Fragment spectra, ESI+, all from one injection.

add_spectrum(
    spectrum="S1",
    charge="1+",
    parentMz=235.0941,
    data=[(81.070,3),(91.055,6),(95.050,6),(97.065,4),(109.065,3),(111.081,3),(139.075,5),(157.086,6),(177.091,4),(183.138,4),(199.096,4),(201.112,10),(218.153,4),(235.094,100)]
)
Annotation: C11H16NaO4+; most likely C11H16O4 as [M+Na]+. No structure assigned. tR 1.7 min.
Peak assignments: 81.070 C6H9+ | 91.055 C7H7+ | 95.050 C6H7O+ | 97.065 C6H9O+ | 109.065 C7H9O+ | 111.081 C7H11O+ | 139.075 C8H11O2+ | 157.086 C8H13O3+ | 177.091 C11H13O2+ | 199.096 C10H15O4+ | 235.094 C11H16NaO4+ precursor

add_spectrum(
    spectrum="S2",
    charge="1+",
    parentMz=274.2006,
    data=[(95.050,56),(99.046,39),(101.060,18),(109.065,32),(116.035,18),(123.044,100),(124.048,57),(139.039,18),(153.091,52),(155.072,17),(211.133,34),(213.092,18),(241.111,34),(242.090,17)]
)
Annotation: Best ion formula, uncertain: C14H28NO4+. A better scan would help confirm this. Much of the strong signal is not assigned to this ion. tR 1.8 min.

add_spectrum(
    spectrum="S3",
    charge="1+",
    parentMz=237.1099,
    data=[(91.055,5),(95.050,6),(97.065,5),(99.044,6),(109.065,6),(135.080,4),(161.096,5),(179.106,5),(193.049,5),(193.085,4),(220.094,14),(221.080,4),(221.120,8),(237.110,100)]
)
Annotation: Best ion formula, uncertain: C11H18NaO4+. This spectrum alone may not be enough to confirm it. tR 1.6 min.
Peak assignments: 91.055 C7H7+ | 95.050 C6H7O+ | 97.065 C6H9O+ | 99.044 C5H7O2+ | 109.065 C7H9O+ | 161.096 C11H13O+ | 179.106 C11H15O2+ | 237.110 C11H18NaO4+ precursor

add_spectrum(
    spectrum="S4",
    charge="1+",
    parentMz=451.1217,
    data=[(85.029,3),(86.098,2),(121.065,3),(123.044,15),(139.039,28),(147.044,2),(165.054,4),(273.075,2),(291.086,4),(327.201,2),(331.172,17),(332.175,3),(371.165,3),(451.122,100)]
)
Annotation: Losses from the precursor: SO3 to 371.165. Low-mass fragments fit 139.039 C7H7O3+, 123.044 C7H7O2+, 121.065 C8H9O+, 85.029 C4H5O2+. Formula: undetermined. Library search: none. tR 1.7 min.

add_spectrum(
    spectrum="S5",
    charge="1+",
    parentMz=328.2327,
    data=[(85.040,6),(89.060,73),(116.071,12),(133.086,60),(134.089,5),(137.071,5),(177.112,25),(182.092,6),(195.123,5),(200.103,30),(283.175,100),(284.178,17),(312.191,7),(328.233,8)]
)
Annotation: C14H34NO7+; most likely C14H30O7 as [M+NH4]+. No structure assigned. Likely class: Organooxygen compounds. A better scan would help confirm this. tR 1.6 min.
Ranked candidates for C14H30O7 [M+NH4]+: CCOCCOCCOCCOCCOCCOCCO 31% | CCC(O)COCCOCCOCCOCCOCCO 3% | other 66%
Peak assignments: 89.060 C4H9O2+ | 133.086 C6H13O3+ | 177.112 C8H17O4+ | 195.123 C8H19O5+ | 283.175 C12H27O7+ | 328.233 C14H34NO7+ precursor

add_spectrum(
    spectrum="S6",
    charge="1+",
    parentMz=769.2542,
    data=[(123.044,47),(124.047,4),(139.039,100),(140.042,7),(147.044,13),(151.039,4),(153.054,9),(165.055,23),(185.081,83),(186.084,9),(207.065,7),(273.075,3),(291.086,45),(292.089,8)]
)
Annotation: Best ion formula, uncertain: C35H45O19+. tR 1.8 min.
Peak assignments: 123.044 C7H7O2+ | 139.039 C7H7O3+ | 147.044 C9H7O2+ | 153.054 C8H9O3+ | 165.055 C9H9O3+ | 185.081 C9H13O4+ | 207.065 C11H11O4+ | 291.086 C15H15O6+

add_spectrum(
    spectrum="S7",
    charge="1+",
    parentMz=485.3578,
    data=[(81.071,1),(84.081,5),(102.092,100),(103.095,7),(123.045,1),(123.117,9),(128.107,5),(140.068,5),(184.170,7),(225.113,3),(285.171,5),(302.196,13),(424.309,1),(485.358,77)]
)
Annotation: [M+H]+ of C26H48N2O6, probably CC1(C)CC(OC(=O)CCC(=O)OC2CC(C)(C)N(CCO)C(C)(C)C2)CC(C)(C)N1CCO. Likely class: Piperidines. tR 1.6 min.
Ranked candidates for C26H48N2O6 [M+H]+: CC1(C)CC(OC(=O)CCC(=O)OC2CC(C)(C)N(CCO)C(C)(C)C2)CC(C)(C)N1CCO 72% | CCON1C(C)(C)CC(OC(=O)CCC(=O)OC2CC(C)(C)N(OCC)C(C)(C)C2)CC1(C)C 4% | other 24%
Peak assignments: 84.081 C5H10N+ tetrahydropyridinium (piperidine type) | 102.092 C5H12NO+ | 123.117 C9H15+ | 128.107 C7H14NO+ | 184.170 C11H22NO+ (*C1CC(C)(C)N(CCO)C(C)(C)C1) | 302.196 C15H28NO5+ (*OC(=O)CCC(=O)OC1CC(C)(C)N(CCO)C(C)(C)C1) | 485.358 C26H49N2O6+ precursor

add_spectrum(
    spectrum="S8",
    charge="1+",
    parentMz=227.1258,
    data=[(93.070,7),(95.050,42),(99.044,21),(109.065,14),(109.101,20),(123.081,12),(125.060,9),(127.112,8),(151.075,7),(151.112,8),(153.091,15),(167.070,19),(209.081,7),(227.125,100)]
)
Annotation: Low-mass fragments fit 151.112 C10H15O+, 127.112 C8H15O+. Formula: undetermined. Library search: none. tR 1.8 min.

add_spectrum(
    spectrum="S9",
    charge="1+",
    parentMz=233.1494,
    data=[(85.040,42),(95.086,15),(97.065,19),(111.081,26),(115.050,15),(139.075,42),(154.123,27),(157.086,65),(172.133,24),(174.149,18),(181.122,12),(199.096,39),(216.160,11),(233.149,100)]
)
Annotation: C10H21N2O4+; most likely C10H20N2O4 as [M+H]+. No structure assigned. tR 1.8 min.
Peak assignments: 85.040 C3H5N2O+ | 95.086 C7H11+ | 97.065 C6H9O+ | 111.081 C7H11O+ | 115.050 C4H7N2O2+ | 139.075 C8H11O2+ | 154.123 C9H16NO+ | 157.086 C8H13O3+ | 172.133 C9H18NO2+ | 174.149 C9H20NO2+ | 233.149 C10H21N2O4+ precursor

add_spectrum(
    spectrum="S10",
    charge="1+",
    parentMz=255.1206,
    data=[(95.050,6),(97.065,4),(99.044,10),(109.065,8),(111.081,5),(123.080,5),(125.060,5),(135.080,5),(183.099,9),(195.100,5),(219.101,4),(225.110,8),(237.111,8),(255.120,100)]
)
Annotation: Best ion formula, uncertain: C11H20NaO5+. This spectrum alone may not be enough to confirm it. tR 1.7 min.
Peak assignments: 95.050 C6H7O+ | 97.065 C6H9O+ | 99.044 C5H7O2+ | 109.065 C7H9O+ | 111.081 C7H11O+ | 125.060 C7H9O2+ | 183.099 C8H16NaO3+ | 225.110 C10H18NaO4+ | 237.111 C11H18NaO4+ | 255.120 C11H20NaO5+ precursor

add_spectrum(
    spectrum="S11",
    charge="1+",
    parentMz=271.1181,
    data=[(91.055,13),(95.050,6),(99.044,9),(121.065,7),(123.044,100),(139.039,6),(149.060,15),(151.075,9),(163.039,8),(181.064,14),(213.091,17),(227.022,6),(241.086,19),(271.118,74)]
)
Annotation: Losses from the precursor: C6H12O6 to 91.055. Low-mass fragments fit 139.039 C7H7O3+, 123.044 C7H7O2+, 121.065 C8H9O+, 99.044 C5H7O2+, 95.050 C6H7O+, 91.055 C7H7+. Tentative formulas, best first: C14H15N4O2+ (85% of fragment height); C13H19O6+ (72% of fragment height). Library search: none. tR 1.7 min.

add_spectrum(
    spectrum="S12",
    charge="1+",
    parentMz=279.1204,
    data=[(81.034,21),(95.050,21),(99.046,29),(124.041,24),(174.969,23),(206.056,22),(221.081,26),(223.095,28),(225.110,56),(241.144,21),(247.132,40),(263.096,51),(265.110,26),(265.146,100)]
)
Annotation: Ion formula C13H20NaO5+; adduct and structure open. Another ion of the same compound would help confirm this. tR 1.7 min.

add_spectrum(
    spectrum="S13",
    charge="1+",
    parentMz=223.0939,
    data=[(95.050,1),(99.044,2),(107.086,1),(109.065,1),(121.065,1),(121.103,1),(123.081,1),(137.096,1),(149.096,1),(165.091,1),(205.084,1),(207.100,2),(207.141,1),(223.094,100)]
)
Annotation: C10H16NaO4+; most likely C10H16O4 as [M+Na]+. No structure assigned. tR 1.6 min.
Peak assignments: 95.050 C6H7O+ | 99.044 C5H7O2+ | 107.086 C8H11+ | 109.065 C7H9O+ | 121.065 C8H9O+ | 137.096 C9H13O+ | 149.096 C10H13O+ | 165.091 C10H13O2+ | 205.084 C10H14NaO3+ | 223.094 C10H16NaO4+ precursor

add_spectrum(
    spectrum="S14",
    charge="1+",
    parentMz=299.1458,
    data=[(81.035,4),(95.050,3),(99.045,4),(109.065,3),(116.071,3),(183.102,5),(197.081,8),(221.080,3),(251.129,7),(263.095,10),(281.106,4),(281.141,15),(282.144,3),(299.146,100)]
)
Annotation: Best ion formula, uncertain: C13H24NaO6+. A better scan would help confirm this. tR 1.7 min.

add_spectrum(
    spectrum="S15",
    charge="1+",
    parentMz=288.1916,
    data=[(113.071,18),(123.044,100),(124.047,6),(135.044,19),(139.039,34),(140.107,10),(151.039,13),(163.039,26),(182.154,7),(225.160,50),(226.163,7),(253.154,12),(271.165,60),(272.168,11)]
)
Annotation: C13H26N3O4+; most likely C13H25N3O4 as [M+H]+. No structure assigned. Likely class: Carboxylic acids and derivatives. tR 1.7 min.
Ranked candidates for C13H25N3O4 [M+H]+: Citrulline-C7:0, CCCCCCC(=O)NC(CCCNC(N)=O)C(=O)O (in silico) 10% | other 90%
Peak assignments: 113.071 C5H9N2O+ | 123.044 C7H7O2+ | 135.044 C8H7O2+ | 139.039 C7H7O3+ | 140.107 C8H14NO+ | 151.039 C8H7O3+ | 182.154 C11H20NO+ | 225.160 C12H21N2O2+ | 253.154 C13H21N2O3+ | 271.165 C13H23N2O4+

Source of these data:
Source given for the study: drinking fountain
Instrument: Q Exactive
Preparation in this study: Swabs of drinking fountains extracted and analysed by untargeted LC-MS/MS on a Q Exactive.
Setting: public drinking fountain
Material: drinking fountain swab
Study: Wide MS Course Human Habitat Group 5
Tags: Metabolomics, Meta-metabolimcs
MassIVE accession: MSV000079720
